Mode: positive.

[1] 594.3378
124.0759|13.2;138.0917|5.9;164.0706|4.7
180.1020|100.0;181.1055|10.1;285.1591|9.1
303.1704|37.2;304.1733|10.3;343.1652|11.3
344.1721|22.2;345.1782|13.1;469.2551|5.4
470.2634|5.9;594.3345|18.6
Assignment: C33H45N4O6+; most likely C33H44N4O6 as [M+H]+. No structure assigned. Likely class: Tetrapyrroles and derivatives. The selected precursor is its M+1 isotope peak. Confidence 0.93. It comes off at 6.0 min.

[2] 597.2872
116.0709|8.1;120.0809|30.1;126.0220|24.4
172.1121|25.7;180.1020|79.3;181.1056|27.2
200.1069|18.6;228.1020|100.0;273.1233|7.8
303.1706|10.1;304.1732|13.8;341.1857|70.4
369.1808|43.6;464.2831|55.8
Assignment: Tentatively Taurochenodeoxycholic acid 3-sulfate, CC(CCC(=O)NCCS(=O)(=O)O)C1CCC2C3C(O)CC4CC(OS(=O)(=O)O)CCC4(C)C3CCC12C or a related isomer (C26H45NO9S2, [M+NH4]+). Confidence 0.51. It comes off at 6.2 min.
Annotated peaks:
  304.1732 C18H26NOS+
  303.1706 C17H23N2O3+
  273.1233 C15H17N2O3+
  228.1020 C14H14NO2+
  200.1069 C13H14NO+
  180.1020 C10H14NO2+
  172.1121 C12H14N+
  126.0220 C2H8NO3S+
  120.0809 C8H10N+
  116.0709 C5H10NO2+

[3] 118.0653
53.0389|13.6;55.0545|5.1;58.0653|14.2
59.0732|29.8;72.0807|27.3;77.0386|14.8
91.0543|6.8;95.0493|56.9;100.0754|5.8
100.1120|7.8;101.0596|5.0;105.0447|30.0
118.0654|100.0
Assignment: The ion is C8H8N+. It comes off at 6.3 min.

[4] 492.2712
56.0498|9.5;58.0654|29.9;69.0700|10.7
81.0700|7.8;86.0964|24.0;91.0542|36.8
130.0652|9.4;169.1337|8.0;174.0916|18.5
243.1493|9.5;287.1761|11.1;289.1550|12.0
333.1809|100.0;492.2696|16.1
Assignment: Best ion formula, uncertain: C25H38N3O7+. Confidence 0.52. It comes off at 6.4 min.
Annotated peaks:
  492.2696 precursor
  333.1809 C18H25N2O4+
  289.1550 C16H21N2O3+
  287.1761 C17H23N2O2+
  243.1493 C15H19N2O+
  174.0916 C11H12NO+
  169.1337 C9H17N2O+
  130.0652 C9H8N+
  91.0542 C7H7+
  86.0964 C5H12N+
  81.0700 C6H9+
  69.0700 C5H9+
  58.0654 C3H8N+
  56.0498 C3H6N+

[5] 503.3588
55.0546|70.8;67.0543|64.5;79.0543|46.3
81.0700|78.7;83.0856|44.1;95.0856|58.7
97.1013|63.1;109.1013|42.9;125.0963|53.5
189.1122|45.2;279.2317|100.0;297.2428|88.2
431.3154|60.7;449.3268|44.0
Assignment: Mass differences fit 3 H2O to 449.3268. Fragments with one fitting formula: 125.0963 C8H13O+, 109.1013 C8H13+, 97.1013 C7H13+, 95.0856 C7H11+, 83.0856 C6H11+, 81.0700 C6H9+, 79.0543 C6H7+, 67.0543 C5H7+, 55.0546 C4H7+. Formula: undetermined. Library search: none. It comes off at 6.6 min.

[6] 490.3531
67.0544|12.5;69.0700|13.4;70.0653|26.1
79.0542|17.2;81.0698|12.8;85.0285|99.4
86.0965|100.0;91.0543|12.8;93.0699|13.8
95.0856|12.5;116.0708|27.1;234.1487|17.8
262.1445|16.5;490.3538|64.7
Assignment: The ion is C29H48NO5+. This scan alone may not settle the call. Confidence 0.94. It comes off at 6.6 min.
Annotated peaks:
  490.3538 precursor
  262.1445 C15H20NO3+
  234.1487 C14H20NO2+
  95.0856 C7H11+
  93.0699 C7H9+
  91.0543 C7H7+
  85.0285 C4H5O2+
  81.0698 C6H9+
  79.0542 C6H7+
  69.0700 C5H9+
  67.0544 C5H7+

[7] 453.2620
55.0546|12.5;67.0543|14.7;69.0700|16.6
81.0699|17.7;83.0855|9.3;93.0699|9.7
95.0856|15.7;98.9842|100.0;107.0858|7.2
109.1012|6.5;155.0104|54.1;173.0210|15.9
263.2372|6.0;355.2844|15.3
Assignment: Probably LPA 18:1;O, C21H41O8P, as [M+H]+. Confidence 0.90. It comes off at 6.7 min.
Annotated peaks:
  355.2844 C21H39O4+
  263.2372 C18H31O+
  173.0210 C3H10O6P+
  155.0104 C3H8O5P+
  109.1012 C8H13+
  107.0858 C8H11+
  98.9842 H4O4P+
  95.0856 C7H11+
  93.0699 C7H9+
  83.0855 C6H11+
  81.0699 C6H9+
  69.0700 C5H9+
  67.0543 C5H7+
  55.0546 C4H7+

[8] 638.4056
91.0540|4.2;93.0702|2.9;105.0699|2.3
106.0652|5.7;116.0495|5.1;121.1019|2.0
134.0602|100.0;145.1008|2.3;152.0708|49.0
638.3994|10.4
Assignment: Best ion formula, uncertain: C38H56NO7+. Likely class: Prenol lipids. Confidence 0.90. It comes off at 6.8 min.
Annotated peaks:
  638.3994 precursor
  152.0708 C8H10NO2+
  134.0602 C8H8NO+
  116.0495 C8H6N+
  106.0652 C7H8N+
  91.0540 C7H7+
Ranked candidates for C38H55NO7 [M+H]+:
  CNc1ccccc1C(=O)OC1CC2(C)C(O)CC3(C)C(C(=O)CC4C5(C)CCC(O)C(C)(CO)C5CCC43C)C2CC1(C)C=O 0.21
  CNc1ccccc1C(=O)OC1CC2(C)C(O)CC3(C)C4(C)CCC5C(C)(CO)C(O)CCC5(C)C4CC4OC43C2CC1(C)C=O 0.10
  other 0.69

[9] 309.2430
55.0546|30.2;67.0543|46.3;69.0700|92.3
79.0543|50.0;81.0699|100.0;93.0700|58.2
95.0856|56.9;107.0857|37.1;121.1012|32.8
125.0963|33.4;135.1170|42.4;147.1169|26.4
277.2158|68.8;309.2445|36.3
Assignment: A weak lead: FA 18:3;O methyl ester, C19H32O3, [M+H]+. Confidence 0.63. It comes off at 6.9 min.
Annotated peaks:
  309.2445 precursor
  277.2158 C18H29O2+
  147.1169 C11H15+
  135.1170 C10H15+
  125.0963 C8H13O+
  121.1012 C9H13+
  107.0857 C8H11+
  95.0856 C7H11+
  93.0700 C7H9+
  81.0699 C6H9+
  79.0543 C6H7+
  69.0700 C5H9+
  67.0543 C5H7+
  55.0546 C4H7+

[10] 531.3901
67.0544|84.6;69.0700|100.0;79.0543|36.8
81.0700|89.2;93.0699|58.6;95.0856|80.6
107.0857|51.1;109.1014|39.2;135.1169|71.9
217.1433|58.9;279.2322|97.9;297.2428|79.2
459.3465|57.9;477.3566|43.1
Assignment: C29H55O8+; most likely C29H54O8 as [M+H]+. No structure assigned. Confidence 0.71. It comes off at 7.0 min.
Annotated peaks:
  477.3566 C29H49O5+
  459.3465 C29H47O4+
  297.2428 C18H33O3+
  279.2322 C18H31O2+
  217.1433 C11H21O4+
  135.1169 C10H15+
  109.1014 C8H13+
  107.0857 C8H11+
  95.0856 C7H11+
  93.0699 C7H9+
  81.0700 C6H9+
  79.0543 C6H7+
  69.0700 C5H9+
  67.0544 C5H7+

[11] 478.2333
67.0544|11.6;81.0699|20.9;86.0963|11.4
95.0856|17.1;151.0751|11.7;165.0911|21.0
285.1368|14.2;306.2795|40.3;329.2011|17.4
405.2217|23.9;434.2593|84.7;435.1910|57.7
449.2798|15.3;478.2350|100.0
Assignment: Fragments with one fitting formula: 95.0856 C7H11+, 86.0963 C5H12N+, 81.0699 C6H9+, 67.0544 C5H7+. Formula: undetermined. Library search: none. It comes off at 7.0 min.

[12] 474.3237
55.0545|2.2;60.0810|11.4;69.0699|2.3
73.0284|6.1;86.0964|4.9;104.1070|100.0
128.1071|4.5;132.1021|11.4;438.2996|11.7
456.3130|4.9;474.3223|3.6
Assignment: Formula candidates: C28H44NO5+ 0.77. Assuming C28H44NO5+: fragments: 456.3130 C28H42NO4+, 438.2996 C28H40NO3+, 132.1021 C6H14NO2+, 128.1071 C7H14NO+, 104.1070 C5H14NO+, 86.0964 C5H12N+, 73.0284 C3H5O2+, 60.0810 C3H10N+. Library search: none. It comes off at 7.0 min.

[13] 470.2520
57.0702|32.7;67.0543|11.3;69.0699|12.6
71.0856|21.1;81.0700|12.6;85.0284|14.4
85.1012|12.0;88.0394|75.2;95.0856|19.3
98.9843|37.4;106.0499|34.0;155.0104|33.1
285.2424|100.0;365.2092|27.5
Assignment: A weak lead: LPS 14:0, C20H40NO9P, [M+H]+. Confidence 0.58. It comes off at 7.1 min.
Annotated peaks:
  365.2092 C17H34O6P+
  285.2424 C17H33O3+
  155.0104 C3H8O5P+
  106.0499 C3H8NO3+
  98.9843 H4O4P+
  95.0856 C7H11+
  88.0394 C3H6NO2+
  85.1012 C6H13+
  85.0284 C4H5O2+
  81.0700 C6H9+
  71.0856 C5H11+
  69.0699 C5H9+
  67.0543 C5H7+
  57.0702 C4H9+

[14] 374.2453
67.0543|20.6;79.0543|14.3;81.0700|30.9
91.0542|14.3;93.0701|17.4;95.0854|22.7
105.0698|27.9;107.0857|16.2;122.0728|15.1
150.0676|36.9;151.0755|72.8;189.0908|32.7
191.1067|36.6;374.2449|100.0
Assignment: Formula candidates: C21H32N3O3+ 0.66. Top candidate: [M+H]+ of C21H31N3O3. Assuming C21H32N3O3+: main product ions: 191.1067 C12H15O2+, 189.0908 C12H13O2+, 151.0755 C9H11O2+, 107.0857 C8H11+, 105.0698 C8H9+, 95.0854 C7H11+, 93.0701 C7H9+, 91.0542 C7H7+, 81.0700 C6H9+, 79.0543 C6H7+, 67.0543 C5H7+. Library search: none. It comes off at 7.3 min.

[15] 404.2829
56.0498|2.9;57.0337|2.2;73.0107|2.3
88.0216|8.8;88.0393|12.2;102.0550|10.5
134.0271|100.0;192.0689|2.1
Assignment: Formula candidates: C21H42NO4S+ 0.79. Top candidate: [M+H]+ of C21H41NO4S. Assuming C21H42NO4S+: fragments: 134.0271 C4H8NO2S+, 102.0550 C4H8NO2+, 88.0393 C3H6NO2+, 88.0216 C3H6NS+. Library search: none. It comes off at 7.3 min.

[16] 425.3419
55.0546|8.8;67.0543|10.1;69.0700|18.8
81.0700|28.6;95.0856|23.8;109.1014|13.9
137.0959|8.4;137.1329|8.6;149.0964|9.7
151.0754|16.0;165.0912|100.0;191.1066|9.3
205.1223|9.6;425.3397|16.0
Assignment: Tentatively alpha-Tocotrienol, CC(C)=CCCC(C)=CCCC(C)=CCCC1(C)CCc2c(C)c(O)c(C)c(C)c2O1 (C29H44O2, [M+H]+). Likely class: Prenol lipids. Confidence 0.66. It comes off at 7.3 min.
Annotated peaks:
  425.3397 precursor
  205.1223 C13H17O2+
  191.1066 C12H15O2+
  165.0912 C10H13O2+
  151.0754 C9H11O2+
  149.0964 C10H13O+
  137.1329 C10H17+
  137.0959 C9H13O+
  109.1014 C8H13+
  95.0856 C7H11+
  81.0700 C6H9+
  69.0700 C5H9+
  67.0543 C5H7+
  55.0546 C4H7+
Ranked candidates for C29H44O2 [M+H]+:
  alpha-Tocotrienol, CC(C)=CCCC(C)=CCCC(C)=CCCC1(C)CCc2c(C)c(O)c(C)c(C)c2O1 0.66
  C=CC(=C(C)CCC=C(C)CCCC(C)C)C1(C)CCc2c(C)c(O)c(C)c(C)c2O1 0.03
  other 0.31

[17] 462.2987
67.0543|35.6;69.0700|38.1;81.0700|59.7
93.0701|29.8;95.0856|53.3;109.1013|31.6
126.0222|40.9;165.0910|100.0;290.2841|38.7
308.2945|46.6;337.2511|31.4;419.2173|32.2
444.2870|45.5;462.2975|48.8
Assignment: Best ion formula, uncertain: C23H45NO6P+. This ion alone may not settle the call. Confidence 0.82. It comes off at 7.3 min.
Annotated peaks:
  462.2975 precursor
  444.2870 C23H43NO5P+
  337.2511 C17H38O4P+
  308.2945 C20H38NO+
  290.2841 C20H36N+
  165.0910 C10H13O2+
  109.1013 C8H13+
  95.0856 C7H11+
  93.0701 C7H9+
  81.0700 C6H9+
  69.0700 C5H9+
  67.0543 C5H7+

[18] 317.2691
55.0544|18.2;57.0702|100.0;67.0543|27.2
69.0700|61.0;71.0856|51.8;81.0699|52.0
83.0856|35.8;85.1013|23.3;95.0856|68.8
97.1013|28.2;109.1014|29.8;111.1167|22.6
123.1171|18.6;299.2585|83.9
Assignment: A weak lead: MG 15:0, C18H36O4, [M+H]+. Confidence 0.67. It comes off at 7.5 min.
Annotated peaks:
  299.2585 C18H35O3+
  123.1171 C9H15+
  111.1167 C8H15+
  109.1014 C8H13+
  97.1013 C7H13+
  95.0856 C7H11+
  85.1013 C6H13+
  83.0856 C6H11+
  81.0699 C6H9+
  71.0856 C5H11+
  69.0700 C5H9+
  67.0543 C5H7+
  57.0702 C4H9+
  55.0544 C4H7+

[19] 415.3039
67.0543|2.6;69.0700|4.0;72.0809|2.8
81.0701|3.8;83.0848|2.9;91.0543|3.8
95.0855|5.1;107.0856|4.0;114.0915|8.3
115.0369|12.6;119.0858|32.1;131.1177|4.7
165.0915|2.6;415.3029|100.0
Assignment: Fragments with one fitting formula: 165.0915 C10H13O2+, 131.1177 C6H15N2O+, 119.0858 C9H11+, 114.0915 C6H12NO+, 107.0856 C8H11+, 95.0855 C7H11+, 91.0543 C7H7+, 81.0701 C6H9+, 72.0809 C4H10N+, 69.0700 C5H9+, 67.0543 C5H7+. Formula candidates: C19H39N6O4+ 0.10. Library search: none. It comes off at 7.6 min.

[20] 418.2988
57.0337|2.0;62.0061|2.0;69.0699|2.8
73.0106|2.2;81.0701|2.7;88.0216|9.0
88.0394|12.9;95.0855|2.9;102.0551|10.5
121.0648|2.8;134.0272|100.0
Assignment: Formula candidates: C22H44NO4S+ 0.84. Top candidate: [M+H]+ of C22H43NO4S. Assuming C22H44NO4S+: peaks explained: 134.0272 C4H8NO2S+, 102.0551 C4H8NO2+, 88.0394 C3H6NO2+, 88.0216 C3H6NS+. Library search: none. It comes off at 7.6 min.

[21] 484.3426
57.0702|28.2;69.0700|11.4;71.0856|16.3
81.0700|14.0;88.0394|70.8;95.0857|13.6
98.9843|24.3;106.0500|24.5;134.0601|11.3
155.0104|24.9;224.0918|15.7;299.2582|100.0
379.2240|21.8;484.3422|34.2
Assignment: Best ion formula, uncertain: C28H47NNaO4+. This ion alone may not settle the call. Confidence 0.53. It comes off at 7.6 min.
Annotated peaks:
  484.3422 precursor
  299.2582 C18H35O3+
  224.0918 C11H14NO4+
  134.0601 C8H8NO+
  106.0500 C3H8NO3+
  95.0857 C7H11+
  88.0394 C3H6NO2+
  81.0700 C6H9+
  71.0856 C5H11+
  69.0700 C5H9+
  57.0702 C4H9+

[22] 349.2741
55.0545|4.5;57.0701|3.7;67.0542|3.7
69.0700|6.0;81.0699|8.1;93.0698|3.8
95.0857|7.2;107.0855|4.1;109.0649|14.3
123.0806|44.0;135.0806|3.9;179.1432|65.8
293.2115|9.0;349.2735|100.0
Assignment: Tentatively 12,15-Epoxy-13,14-dimethyleicosa-10,12,14-trienoic acid, CCCCCc1oc(C=CCCCCCCCCC(=O)O)c(C)c1C or a related isomer (C22H36O3, [M+H]+). Confidence 0.55. It comes off at 7.7 min.
Annotated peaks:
  349.2735 precursor
  293.2115 C18H29O3+
  179.1432 C12H19O+
  135.0806 C9H11O+
  123.0806 C8H11O+
  109.0649 C7H9O+
  107.0855 C8H11+
  95.0857 C7H11+
  93.0698 C7H9+
  81.0699 C6H9+
  69.0700 C5H9+
  67.0542 C5H7+
  57.0701 C4H9+
  55.0545 C4H7+
Ranked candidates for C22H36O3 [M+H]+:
  12,15-Epoxy-13,14-dimethyleicosa-10,12,14-trienoic acid, CCCCCc1oc(C=CCCCCCCCCC(=O)O)c(C)c1C 0.55
  other 0.45

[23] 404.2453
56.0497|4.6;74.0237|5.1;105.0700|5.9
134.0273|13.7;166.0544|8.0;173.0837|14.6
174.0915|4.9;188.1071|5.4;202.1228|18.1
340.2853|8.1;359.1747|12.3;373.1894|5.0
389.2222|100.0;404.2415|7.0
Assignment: Fragments with one fitting formula: 105.0700 C8H9+, 74.0237 C2H4NO2+. Formula: undetermined. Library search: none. It comes off at 7.9 min.

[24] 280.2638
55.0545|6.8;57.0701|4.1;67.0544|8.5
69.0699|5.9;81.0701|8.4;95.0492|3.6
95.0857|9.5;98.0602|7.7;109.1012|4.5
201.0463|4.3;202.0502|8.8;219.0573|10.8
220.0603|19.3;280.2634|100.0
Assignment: Best ion formula, uncertain: C18H34NO+. This scan alone may not settle the call. Confidence 0.84. It comes off at 7.9 min.
Annotated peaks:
  280.2634 precursor
  109.1012 C8H13+
  98.0602 C5H8NO+
  95.0857 C7H11+
  95.0492 C6H7O+
  81.0701 C6H9+
  69.0699 C5H9+
  67.0544 C5H7+
  57.0701 C4H9+
  55.0545 C4H7+

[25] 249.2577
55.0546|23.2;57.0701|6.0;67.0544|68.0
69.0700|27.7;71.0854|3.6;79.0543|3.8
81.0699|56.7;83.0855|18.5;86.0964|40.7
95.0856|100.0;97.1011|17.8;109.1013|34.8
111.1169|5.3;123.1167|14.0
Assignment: Fragments with one fitting formula: 123.1167 C9H15+, 111.1169 C8H15+, 109.1013 C8H13+, 97.1011 C7H13+, 95.0856 C7H11+, 83.0855 C6H11+, 81.0699 C6H9+, 69.0700 C5H9+, 67.0544 C5H7+, 57.0701 C4H9+, 55.0546 C4H7+. Formula: undetermined. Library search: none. It comes off at 8.1 min.

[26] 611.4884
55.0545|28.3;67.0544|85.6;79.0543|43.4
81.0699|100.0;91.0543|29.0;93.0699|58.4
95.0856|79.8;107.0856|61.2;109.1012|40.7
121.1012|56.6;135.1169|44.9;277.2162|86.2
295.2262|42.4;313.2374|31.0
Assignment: Fragments with one fitting formula: 135.1169 C10H15+, 121.1012 C9H13+, 109.1012 C8H13+, 107.0856 C8H11+, 95.0856 C7H11+, 93.0699 C7H9+, 91.0543 C7H7+, 81.0699 C6H9+, 79.0543 C6H7+, 67.0544 C5H7+, 55.0545 C4H7+. Formula: undetermined. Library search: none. It comes off at 8.1 min.

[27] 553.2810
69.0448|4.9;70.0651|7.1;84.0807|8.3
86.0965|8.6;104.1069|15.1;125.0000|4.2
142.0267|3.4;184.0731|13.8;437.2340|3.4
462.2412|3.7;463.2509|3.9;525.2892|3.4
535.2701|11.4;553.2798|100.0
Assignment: Mass differences fit H2O to 535.2701. Fragments with one fitting formula: 104.1069 C5H14NO+, 86.0965 C5H12N+, 84.0807 C5H10N+, 70.0651 C4H8N+, 69.0448 C3H5N2+. Formula candidates: C33H37N4O4+ 0.17. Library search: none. It comes off at 8.2 min.

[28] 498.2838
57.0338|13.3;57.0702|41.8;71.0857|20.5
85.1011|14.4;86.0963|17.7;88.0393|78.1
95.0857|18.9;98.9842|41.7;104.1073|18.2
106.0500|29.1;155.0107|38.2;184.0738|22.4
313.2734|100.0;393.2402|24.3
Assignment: A weak lead: LPS 16:0, C22H44NO9P, [M+H]+. Confidence 0.60. It comes off at 8.2 min.
Annotated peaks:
  393.2402 C19H38O6P+
  313.2734 C19H37O3+
  184.0738 C5H15NO4P+
  155.0107 C3H8O5P+
  106.0500 C3H8NO3+
  104.1073 C5H14NO+
  98.9842 H4O4P+
  95.0857 C7H11+
  88.0393 C3H6NO2+
  86.0963 C5H12N+
  85.1011 C6H13+
  71.0857 C5H11+
  57.0702 C4H9+
  57.0338 C3H5O+

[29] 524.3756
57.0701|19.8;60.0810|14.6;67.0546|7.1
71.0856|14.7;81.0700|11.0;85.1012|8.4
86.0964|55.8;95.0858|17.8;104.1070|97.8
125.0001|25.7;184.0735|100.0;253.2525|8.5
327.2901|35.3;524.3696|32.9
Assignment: Fragments with one fitting formula: 104.1070 C5H14NO+, 95.0858 C7H11+, 86.0964 C5H12N+, 85.1012 C6H13+, 81.0700 C6H9+, 71.0856 C5H11+, 67.0546 C5H7+, 60.0810 C3H10N+, 57.0701 C4H9+. Formula candidates: C33H50NO4+ 0.34. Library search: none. It comes off at 8.2 min.

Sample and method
Organism or sample type: Mus musculus
Acquired on: Q Exactive
Study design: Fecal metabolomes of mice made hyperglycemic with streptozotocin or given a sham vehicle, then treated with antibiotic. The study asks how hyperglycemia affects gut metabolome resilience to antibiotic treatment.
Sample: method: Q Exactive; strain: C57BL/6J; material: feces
Study: Hyperglycemic Gut Antibiotic Resilience
Tags: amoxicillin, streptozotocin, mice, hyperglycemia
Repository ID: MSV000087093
